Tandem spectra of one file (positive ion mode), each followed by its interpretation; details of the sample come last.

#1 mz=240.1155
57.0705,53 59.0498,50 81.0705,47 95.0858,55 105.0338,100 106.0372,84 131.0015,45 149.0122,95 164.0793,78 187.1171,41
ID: Best ion formula, uncertain: C13H19ClNO+. A better scan would help confirm this. (p = 0.72). Retention time: 7.5 min.
Peaks:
  m/z 57.0705 C4H9+ (C9H10ClNO lost)
  m/z 59.0498 C3H7O+ (C10H12ClN lost)
  m/z 81.0705 C6H9+ (C7H10ClNO lost)
  m/z 95.0858 C7H11+ (C6H8ClNO lost)
  m/z 105.0338 C7H5O+ (C6H14ClN lost)

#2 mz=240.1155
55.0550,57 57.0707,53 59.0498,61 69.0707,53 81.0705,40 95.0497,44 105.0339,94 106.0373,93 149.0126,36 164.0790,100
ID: Best ion formula, uncertain: C13H19ClNO+. (p = 0.65). Retention time: 7.5 min.
Peaks:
  m/z 55.0550 C4H7+ (C9H12ClNO lost)
  m/z 57.0707 C4H9+ (C9H10ClNO lost)
  m/z 59.0498 C3H7O+ (C10H12ClN lost)
  m/z 69.0707 C5H9+ (C8H10ClNO lost)
  m/z 81.0705 C6H9+ (C7H10ClNO lost)
  m/z 95.0497 C6H7O+ (C7H12ClN lost)
  m/z 105.0339 C7H5O+ (C6H14ClN lost)
Possible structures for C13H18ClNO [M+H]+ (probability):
  N-(6-chlorohexyl)benzamide, O=C(NCCCCCCCl)c1ccccc1, p=21%
  none of these, p=79%

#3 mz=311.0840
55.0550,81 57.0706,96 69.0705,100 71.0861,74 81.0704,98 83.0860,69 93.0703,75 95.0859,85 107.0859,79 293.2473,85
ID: Tentatively Sulfadimethoxine, COc1cc(NS(=O)(=O)c2ccc(N)cc2)nc(OC)n1 or a related isomer (C12H14N4O4S, [M+H]+). A better scan would help confirm this. (p = 0.56). Retention time: 7.6 min.
Peaks:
  m/z 55.0550 C4H7+
  m/z 57.0706 C4H9+
  m/z 69.0705 C5H9+
  m/z 71.0861 C5H11+
  m/z 81.0704 C6H9+
  m/z 83.0860 C6H11+
  m/z 93.0703 C7H9+
  m/z 95.0859 C7H11+
  m/z 107.0859 C8H11+
Possible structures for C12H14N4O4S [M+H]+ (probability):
  Sulfadimethoxine, COc1cc(NS(=O)(=O)c2ccc(N)cc2)nc(OC)n1, p=10%
  none of these, p=90%

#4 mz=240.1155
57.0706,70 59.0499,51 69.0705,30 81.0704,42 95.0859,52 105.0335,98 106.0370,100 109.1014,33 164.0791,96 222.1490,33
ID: Best ion formula, uncertain: C13H19ClNO+. A better scan would help confirm this. (p = 0.72). Retention time: 7.6 min.
Peaks:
  m/z 57.0706 C4H9+ (C9H10ClNO lost)
  m/z 59.0499 C3H7O+ (C10H12ClN lost)
  m/z 69.0705 C5H9+ (C8H10ClNO lost)
  m/z 81.0704 C6H9+ (C7H10ClNO lost)
  m/z 95.0859 C7H11+ (C6H8ClNO lost)
  m/z 105.0335 C7H5O+ (C6H14ClN lost)
  m/z 109.1014 C8H13+ (C5H6ClNO lost)

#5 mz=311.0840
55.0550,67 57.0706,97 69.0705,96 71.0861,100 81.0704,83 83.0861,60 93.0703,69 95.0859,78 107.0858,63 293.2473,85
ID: Tentatively Sulfadimethoxine, COc1cc(NS(=O)(=O)c2ccc(N)cc2)nc(OC)n1 or a related isomer (C12H14N4O4S, [M+H]+). A better scan would help confirm this. (p = 0.60). Retention time: 7.6 min.
Peaks:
  m/z 55.0550 C4H7+
  m/z 57.0706 C4H9+
  m/z 69.0705 C5H9+
  m/z 71.0861 C5H11+
  m/z 81.0704 C6H9+
  m/z 83.0861 C6H11+
  m/z 93.0703 C7H9+
  m/z 95.0859 C7H11+
  m/z 107.0858 C8H11+
Possible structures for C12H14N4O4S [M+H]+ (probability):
  Sulfadimethoxine, COc1cc(NS(=O)(=O)c2ccc(N)cc2)nc(OC)n1, p=10%
  none of these, p=90%

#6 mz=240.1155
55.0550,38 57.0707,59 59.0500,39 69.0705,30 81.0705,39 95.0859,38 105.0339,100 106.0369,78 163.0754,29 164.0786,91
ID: Best ion formula, uncertain: C13H19ClNO+. A better scan would help confirm this. (p = 0.72). Retention time: 7.6 min.
Peaks:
  m/z 55.0550 C4H7+ (C9H12ClNO lost)
  m/z 57.0707 C4H9+ (C9H10ClNO lost)
  m/z 59.0500 C3H7O+ (C10H12ClN lost)
  m/z 69.0705 C5H9+ (C8H10ClNO lost)
  m/z 81.0705 C6H9+ (C7H10ClNO lost)
  m/z 95.0859 C7H11+ (C6H8ClNO lost)
  m/z 105.0339 C7H5O+ (C6H14ClN lost)

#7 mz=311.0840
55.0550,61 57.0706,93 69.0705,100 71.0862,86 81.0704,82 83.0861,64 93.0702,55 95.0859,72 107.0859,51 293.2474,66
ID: Tentatively Sulfadimethoxine, COc1cc(NS(=O)(=O)c2ccc(N)cc2)nc(OC)n1 or a related isomer (C12H14N4O4S, [M+H]+). A better scan would help confirm this. (p = 0.57). Retention time: 7.6 min.
Peaks:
  m/z 55.0550 C4H7+
  m/z 57.0706 C4H9+
  m/z 69.0705 C5H9+
  m/z 71.0862 C5H11+
  m/z 81.0704 C6H9+
  m/z 83.0861 C6H11+
  m/z 93.0702 C7H9+
  m/z 95.0859 C7H11+
  m/z 107.0859 C8H11+
Possible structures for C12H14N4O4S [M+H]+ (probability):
  Sulfadimethoxine, COc1cc(NS(=O)(=O)c2ccc(N)cc2)nc(OC)n1, p=10%
  none of these, p=90%

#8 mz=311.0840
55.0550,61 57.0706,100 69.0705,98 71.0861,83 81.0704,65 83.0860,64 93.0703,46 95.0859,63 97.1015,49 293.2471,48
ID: Tentatively Sulfadimethoxine, COc1cc(NS(=O)(=O)c2ccc(N)cc2)nc(OC)n1 or a related isomer (C12H14N4O4S, [M+H]+). A better scan would help confirm this. (p = 0.58). Retention time: 7.6 min.
Peaks:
  m/z 55.0550 C4H7+
  m/z 57.0706 C4H9+
  m/z 69.0705 C5H9+
  m/z 71.0861 C5H11+
  m/z 81.0704 C6H9+
  m/z 83.0860 C6H11+
  m/z 93.0703 C7H9+
  m/z 95.0859 C7H11+
Possible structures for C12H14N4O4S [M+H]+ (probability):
  Sulfadimethoxine, COc1cc(NS(=O)(=O)c2ccc(N)cc2)nc(OC)n1, p=10%
  none of these, p=90%

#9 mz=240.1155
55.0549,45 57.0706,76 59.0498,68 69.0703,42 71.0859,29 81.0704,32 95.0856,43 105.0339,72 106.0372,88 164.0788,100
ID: Best ion formula, uncertain: C13H19ClNO+. A better scan would help confirm this. (p = 0.72). Retention time: 7.6 min.
Peaks:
  m/z 55.0549 C4H7+ (C9H12ClNO lost)
  m/z 57.0706 C4H9+ (C9H10ClNO lost)
  m/z 59.0498 C3H7O+ (C10H12ClN lost)
  m/z 69.0703 C5H9+ (C8H10ClNO lost)
  m/z 71.0859 C5H11+ (C8H8ClNO lost)
  m/z 81.0704 C6H9+ (C7H10ClNO lost)
  m/z 95.0856 C7H11+ (C6H8ClNO lost)
  m/z 105.0339 C7H5O+ (C6H14ClN lost)

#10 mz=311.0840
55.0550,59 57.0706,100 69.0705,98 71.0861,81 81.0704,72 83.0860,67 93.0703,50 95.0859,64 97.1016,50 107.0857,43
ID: Tentatively Sulfadimethoxine, COc1cc(NS(=O)(=O)c2ccc(N)cc2)nc(OC)n1 or a related isomer (C12H14N4O4S, [M+H]+). A better scan would help confirm this. (p = 0.54). Retention time: 7.6 min.
Peaks:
  m/z 55.0550 C4H7+
  m/z 57.0706 C4H9+
  m/z 69.0705 C5H9+
  m/z 71.0861 C5H11+
  m/z 81.0704 C6H9+
  m/z 83.0860 C6H11+
  m/z 93.0703 C7H9+
  m/z 95.0859 C7H11+
  m/z 107.0857 C8H11+

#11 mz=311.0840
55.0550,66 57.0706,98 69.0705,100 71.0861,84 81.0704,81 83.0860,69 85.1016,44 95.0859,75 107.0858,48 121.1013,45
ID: Tentatively Sulfadimethoxine, COc1cc(NS(=O)(=O)c2ccc(N)cc2)nc(OC)n1 or a related isomer (C12H14N4O4S, [M+H]+). A better scan would help confirm this. (p = 0.53). Retention time: 7.6 min.
Peaks:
  m/z 55.0550 C4H7+
  m/z 57.0706 C4H9+
  m/z 69.0705 C5H9+
  m/z 71.0861 C5H11+
  m/z 81.0704 C6H9+
  m/z 83.0860 C6H11+
  m/z 95.0859 C7H11+
  m/z 107.0858 C8H11+

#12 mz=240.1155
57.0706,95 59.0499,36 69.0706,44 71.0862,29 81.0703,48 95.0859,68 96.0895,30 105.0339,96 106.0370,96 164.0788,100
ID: Ion C13H19ClNO+, likely [M+H]+ of C13H18ClNO; structure open. (p = 0.72). Retention time: 7.6 min.
Peaks:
  m/z 57.0706 C4H9+ (C9H10ClNO lost)
  m/z 59.0499 C3H7O+ (C10H12ClN lost)
  m/z 69.0706 C5H9+ (C8H10ClNO lost)
  m/z 71.0862 C5H11+ (C8H8ClNO lost)
  m/z 81.0703 C6H9+ (C7H10ClNO lost)
  m/z 95.0859 C7H11+ (C6H8ClNO lost)
  m/z 105.0339 C7H5O+ (C6H14ClN lost)

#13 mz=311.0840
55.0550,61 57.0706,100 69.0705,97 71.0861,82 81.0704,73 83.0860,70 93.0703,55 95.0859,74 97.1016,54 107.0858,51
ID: Best ion formula, uncertain: C12H15N4O4S+. A better scan would help confirm this. (p = 0.56). Retention time: 7.7 min.
Peaks:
  m/z 55.0550 C4H7+
  m/z 57.0706 C4H9+
  m/z 69.0705 C5H9+
  m/z 71.0861 C5H11+
  m/z 81.0704 C6H9+
  m/z 83.0860 C6H11+
  m/z 93.0703 C7H9+
  m/z 95.0859 C7H11+
  m/z 107.0858 C8H11+

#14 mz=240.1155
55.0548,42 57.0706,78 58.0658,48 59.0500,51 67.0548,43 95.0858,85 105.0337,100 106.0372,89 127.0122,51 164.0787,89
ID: Best ion formula, uncertain: C13H19ClNO+. A better scan would help confirm this. (p = 0.72). Retention time: 7.7 min.
Peaks:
  m/z 55.0548 C4H7+ (C9H12ClNO lost)
  m/z 57.0706 C4H9+ (C9H10ClNO lost)
  m/z 58.0658 C3H8N+ (C10H11ClO lost)
  m/z 59.0500 C3H7O+ (C10H12ClN lost)
  m/z 67.0548 C5H7+ (C8H12ClNO lost)
  m/z 95.0858 C7H11+ (C6H8ClNO lost)
  m/z 105.0337 C7H5O+ (C6H14ClN lost)

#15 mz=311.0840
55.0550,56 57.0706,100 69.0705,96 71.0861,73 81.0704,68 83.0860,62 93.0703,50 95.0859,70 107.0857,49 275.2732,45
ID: Ranked ion formulas (unconfirmed): C18H16O3P+ 0.43; C19H16ClO2+ 0.39. Small ions: 107.0857 C8H11+, 95.0859 C7H11+, 93.0703 C7H9+, 83.0860 C6H11+, 81.0704 C6H9+, 71.0861 C5H11+, 69.0705 C5H9+, 57.0706 C4H9+, 55.0550 C4H7+. Retention time: 7.7 min.

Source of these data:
Source given for the study: chemicals
Acquired on: Q Exactive Plus
Run details: material: carnitine; setting: Bench surface; dose: 100 uM; time: 10080 min
Study: Swabbing Project Massive Documents data
Tags: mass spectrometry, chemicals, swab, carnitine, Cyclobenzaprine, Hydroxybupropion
